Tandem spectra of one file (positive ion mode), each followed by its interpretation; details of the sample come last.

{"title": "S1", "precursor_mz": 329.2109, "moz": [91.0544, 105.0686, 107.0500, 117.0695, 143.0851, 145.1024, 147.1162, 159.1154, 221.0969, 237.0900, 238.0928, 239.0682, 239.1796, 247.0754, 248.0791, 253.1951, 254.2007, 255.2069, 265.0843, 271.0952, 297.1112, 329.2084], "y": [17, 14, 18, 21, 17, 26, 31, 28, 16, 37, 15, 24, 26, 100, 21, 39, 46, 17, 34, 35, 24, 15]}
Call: Ion formula C21H29O3+; adduct and structure open. Some main peaks are unassigned, so the spectrum may be mixed. Retention time: 3.4 min.

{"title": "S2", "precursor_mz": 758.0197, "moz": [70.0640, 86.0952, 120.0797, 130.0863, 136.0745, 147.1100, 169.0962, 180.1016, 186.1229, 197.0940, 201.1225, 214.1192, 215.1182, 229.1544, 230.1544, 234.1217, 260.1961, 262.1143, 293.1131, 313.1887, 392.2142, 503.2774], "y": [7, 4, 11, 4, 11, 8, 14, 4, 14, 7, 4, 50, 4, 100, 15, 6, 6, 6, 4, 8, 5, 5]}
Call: By mass alone: 169.0962 C8H13N2O2+, 120.0797 C8H10N+, 70.0640 C4H8N+. Retention time: 3.6 min.

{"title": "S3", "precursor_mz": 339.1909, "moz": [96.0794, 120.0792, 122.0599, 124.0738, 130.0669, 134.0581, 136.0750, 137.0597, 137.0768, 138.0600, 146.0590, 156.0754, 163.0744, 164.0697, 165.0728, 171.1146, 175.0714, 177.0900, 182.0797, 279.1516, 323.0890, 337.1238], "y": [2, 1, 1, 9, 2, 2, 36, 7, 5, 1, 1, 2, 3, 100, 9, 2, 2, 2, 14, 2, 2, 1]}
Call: By mass alone: 137.0597 C8H9O2+, 136.0750 C8H10NO+. Possible markers: 136.0750 (tyrosine immonium). Tentative formulas, best first: C17H27N2O5+ 0.35. Retention time: 3.6 min.

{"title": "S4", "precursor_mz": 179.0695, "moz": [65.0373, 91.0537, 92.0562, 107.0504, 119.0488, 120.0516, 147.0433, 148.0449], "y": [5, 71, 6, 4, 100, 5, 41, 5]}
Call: [M+H]+ of C10H10O3; best candidate, uncertain: Methyl 4-hydroxycinnamate, COC(=O)C=Cc1ccc(O)cc1. Confidence 0.68. Retention time: 4.0 min.
Ranked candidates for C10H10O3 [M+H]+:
- 0.68 Methyl 4-hydroxycinnamate, COC(=O)C=Cc1ccc(O)cc1
- 0.32 other
Peak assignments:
- 65.0373: C5H5+
- 91.0537: C7H7+ (C3H4O3 lost)
- 119.0488: C8H7O+ (C2H4O2 lost)
- 147.0433: C9H7O2+ (CH4O lost)

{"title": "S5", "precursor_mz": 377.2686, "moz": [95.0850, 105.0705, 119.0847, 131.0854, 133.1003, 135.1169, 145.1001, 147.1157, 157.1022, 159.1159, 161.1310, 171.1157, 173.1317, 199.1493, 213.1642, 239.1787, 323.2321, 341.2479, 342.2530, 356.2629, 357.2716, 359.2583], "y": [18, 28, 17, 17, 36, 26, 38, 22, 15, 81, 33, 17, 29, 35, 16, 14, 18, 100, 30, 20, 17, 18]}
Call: Ion formula C23H37O4+; adduct and structure open. Retention time: 4.6 min.

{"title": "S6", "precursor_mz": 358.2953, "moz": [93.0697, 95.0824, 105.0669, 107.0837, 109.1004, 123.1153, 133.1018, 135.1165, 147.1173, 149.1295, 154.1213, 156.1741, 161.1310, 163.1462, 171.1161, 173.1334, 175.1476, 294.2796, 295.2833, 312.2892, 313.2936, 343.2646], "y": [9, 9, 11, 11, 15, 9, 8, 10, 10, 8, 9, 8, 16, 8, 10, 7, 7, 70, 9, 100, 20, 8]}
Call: Ion formula probably C20H40NO4+. This spectrum alone may not be enough to confirm it. Confidence 0.55. Retention time: 5.3 min.
Peak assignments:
- 93.0697: C7H9+
- 109.1004: C8H13+
- 123.1153: C9H15+
- 135.1165: C10H15+
- 154.1213: C9H16NO+
- 156.1741: C10H22N+
- 161.1310: C12H17+
- 171.1161: C13H15+
- 175.1476: C13H19+
- 312.2892: C19H38NO2+ (CH2O2 lost)

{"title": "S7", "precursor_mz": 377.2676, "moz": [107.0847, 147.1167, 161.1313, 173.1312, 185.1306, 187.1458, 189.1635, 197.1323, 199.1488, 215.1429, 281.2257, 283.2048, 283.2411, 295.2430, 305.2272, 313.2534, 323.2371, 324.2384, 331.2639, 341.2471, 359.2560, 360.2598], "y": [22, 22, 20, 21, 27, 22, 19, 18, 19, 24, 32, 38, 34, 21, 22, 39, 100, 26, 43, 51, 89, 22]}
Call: Ion formula C23H37O4+; adduct and structure open. Confidence 1.00. Retention time: 5.3 min.
Peak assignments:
- 107.0847: C8H11+
- 147.1167: C11H15+
- 161.1313: C12H17+
- 173.1312: C13H17+
- 185.1306: C14H17+
- 189.1635: C14H21+
- 197.1323: C15H17+
- 215.1429: C15H19O+
- 281.2257: C21H29+ (C2H8O4 lost)
- 283.2048: C20H27O+ (C3H10O3 lost)
- 283.2411: C21H31+ (C2H6O4 lost)
- 341.2471: C23H33O2+ (2 H2O lost)
- 359.2560: C23H35O3+ (H2O lost)

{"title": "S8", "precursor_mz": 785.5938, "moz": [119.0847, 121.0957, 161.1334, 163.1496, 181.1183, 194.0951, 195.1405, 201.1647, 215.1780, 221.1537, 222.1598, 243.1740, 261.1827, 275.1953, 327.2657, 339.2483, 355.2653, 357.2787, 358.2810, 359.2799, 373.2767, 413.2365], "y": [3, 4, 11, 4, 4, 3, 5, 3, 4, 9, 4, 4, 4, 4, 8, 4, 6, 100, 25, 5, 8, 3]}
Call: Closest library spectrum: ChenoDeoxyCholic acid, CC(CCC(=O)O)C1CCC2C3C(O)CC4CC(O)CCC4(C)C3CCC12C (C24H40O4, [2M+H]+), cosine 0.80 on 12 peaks; too weak to name it. Retention time: 5.4 min.

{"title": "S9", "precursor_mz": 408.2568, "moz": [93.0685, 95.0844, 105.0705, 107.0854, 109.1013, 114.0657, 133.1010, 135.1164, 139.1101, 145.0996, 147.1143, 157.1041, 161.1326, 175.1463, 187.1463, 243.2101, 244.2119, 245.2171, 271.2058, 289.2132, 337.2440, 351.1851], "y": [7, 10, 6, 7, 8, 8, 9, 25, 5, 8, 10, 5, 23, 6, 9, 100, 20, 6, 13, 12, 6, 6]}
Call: By mass alone: 135.1164 C10H15+, 133.1010 C10H13+, 114.0657 C4H8N3O+, 109.1013 C8H13+, 107.0854 C8H11+, 95.0844 C7H11+. Retention time: 6.0 min.

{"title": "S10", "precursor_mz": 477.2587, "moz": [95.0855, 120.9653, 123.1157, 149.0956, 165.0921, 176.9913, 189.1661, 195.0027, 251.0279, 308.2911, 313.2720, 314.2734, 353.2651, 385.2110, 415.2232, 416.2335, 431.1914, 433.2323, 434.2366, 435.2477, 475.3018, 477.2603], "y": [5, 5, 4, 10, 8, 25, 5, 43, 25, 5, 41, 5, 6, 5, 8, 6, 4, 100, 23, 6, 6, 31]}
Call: By mass alone: 149.0956 C10H13O+, 95.0855 C7H11+. Retention time: 6.4 min.

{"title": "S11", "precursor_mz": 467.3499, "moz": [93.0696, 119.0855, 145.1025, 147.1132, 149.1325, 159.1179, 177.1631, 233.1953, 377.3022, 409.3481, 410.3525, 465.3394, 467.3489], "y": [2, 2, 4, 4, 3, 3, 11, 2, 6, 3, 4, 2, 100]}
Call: Ion formula probably C31H47O3+. This scan alone may not settle the call. Confidence 0.59. Retention time: 7.4 min.
Peak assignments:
- 93.0696: C7H9+
- 119.0855: C9H11+
- 149.1325: C11H17+
- 177.1631: C13H21+
- 377.3022: C24H41O3+ (C7H6 lost)
- 410.3525: C29H46O+•
- 467.3489: precursor

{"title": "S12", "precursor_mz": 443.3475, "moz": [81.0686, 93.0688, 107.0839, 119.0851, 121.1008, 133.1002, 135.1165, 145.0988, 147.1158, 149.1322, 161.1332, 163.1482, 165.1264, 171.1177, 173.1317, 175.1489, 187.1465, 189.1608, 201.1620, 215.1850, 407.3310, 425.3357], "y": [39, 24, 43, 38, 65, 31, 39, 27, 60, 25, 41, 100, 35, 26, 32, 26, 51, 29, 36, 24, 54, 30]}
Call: C27H48NaO3+; most likely C27H48O3 as [M+Na]+. No structure assigned. Confidence 0.80. Retention time: 7.5 min.
Ranked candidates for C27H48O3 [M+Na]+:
- 0.16 Cholestane-3,5,6-triol, CC(C)CCCC(C)C1CCC2C3CC(O)C4(O)CC(O)CCC4(C)C3CCC12C
- 0.10 5beta-cholestane-3alpha,7alpha,12alpha-triol, CC(C)CCCC(C)C1CCC2C3C(O)CC4CC(O)CCC4(C)C3CC(O)C12C
- 0.06 CC(CO)CCCC(C)C1CCC2C3CC(O)C4CC(O)CCC4(C)C3CCC12C
- 0.05 5beta-Cholestane-3beta,7alpha,25-triol, CC(CCCC(C)(C)O)C1CCC2C3C(O)CC4CC(O)CCC4(C)C3CCC12C
- 0.04 CC(C)CCCC(C)C1CCC2C3CCC4(OO)CC(O)CCC4(C)C3CCC12C
- 0.59 other
Peak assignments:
- 81.0686: C6H9+
- 93.0688: C7H9+
- 119.0851: C9H11+
- 121.1008: C9H13+
- 133.1002: C10H13+
- 135.1165: C10H15+
- 147.1158: C11H15+
- 149.1322: C11H17+
- 163.1482: C12H19+
- 165.1264: C11H17O+
- 173.1317: C13H17+
- 187.1465: C14H19+
- 201.1620: C15H21+
- 425.3357: C27H46NaO2+ (H2O lost)

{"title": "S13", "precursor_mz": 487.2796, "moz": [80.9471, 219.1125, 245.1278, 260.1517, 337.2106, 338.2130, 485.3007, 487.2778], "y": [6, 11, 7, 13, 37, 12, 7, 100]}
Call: Tentative formulas, best first: C23H45NaO7P+ 0.27. Retention time: 7.7 min.

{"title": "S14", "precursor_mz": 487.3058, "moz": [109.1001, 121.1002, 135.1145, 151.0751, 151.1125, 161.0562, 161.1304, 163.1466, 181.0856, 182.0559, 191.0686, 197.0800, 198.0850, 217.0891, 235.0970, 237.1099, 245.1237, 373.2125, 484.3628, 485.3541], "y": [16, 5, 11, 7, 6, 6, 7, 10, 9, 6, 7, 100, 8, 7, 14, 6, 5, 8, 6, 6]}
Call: Ion formula probably C29H43O6+. Confidence 0.81. Retention time: 7.8 min.
Peak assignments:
- 109.1001: C8H13+
- 121.1002: C9H13+
- 151.0751: C9H11O2+
- 163.1466: C12H19+
- 181.0856: C10H13O3+
- 191.0686: C11H11O3+
- 197.0800: C10H13O4+
- 237.1099: C13H17O4+

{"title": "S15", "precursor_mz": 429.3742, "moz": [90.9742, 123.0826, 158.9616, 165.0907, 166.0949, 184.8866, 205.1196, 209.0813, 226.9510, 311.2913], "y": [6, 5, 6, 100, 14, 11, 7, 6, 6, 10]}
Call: By mass alone: 165.0907 C10H13O2+. Tentative formulas, best first: C29H49O2+ 0.15. Retention time: 8.8 min.

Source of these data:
Organism: Mus musculus
Acquired on: maXis
Study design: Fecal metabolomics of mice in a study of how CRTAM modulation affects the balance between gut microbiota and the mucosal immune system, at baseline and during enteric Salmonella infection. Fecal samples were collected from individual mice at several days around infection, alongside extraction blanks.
Sample: sex: female; material: feces; method: C18 reverse phase, positive ESI, Bruker maXis Impact; treatment: Salmonella infection; extract: 50% methanol; health: healthy; time: day 10
Project: SEED - Mouse Fecal Samples
Keywords: mouse, fecal, CMI, SEED
